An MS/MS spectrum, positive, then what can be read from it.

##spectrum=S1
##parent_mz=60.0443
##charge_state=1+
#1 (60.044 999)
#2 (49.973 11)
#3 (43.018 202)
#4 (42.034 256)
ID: Composition C2H6NO+; not identified further. Possibly formed in the source. Confidence 0.99. Retention time: 11.2 min. Energy setting: 50.
Assigned peaks: 42.034 C2H4N+ (H2O lost); 43.018 C2H3O+ (NH3 lost); 60.044 precursor

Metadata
Organism or sample type: Escherichia coli
Instrument: Thermo Orbitrap Exploris 240
This injection: material: culture supernatant; time: 0 h; treatment: untreated growth control; strain: clinical isolate
Study: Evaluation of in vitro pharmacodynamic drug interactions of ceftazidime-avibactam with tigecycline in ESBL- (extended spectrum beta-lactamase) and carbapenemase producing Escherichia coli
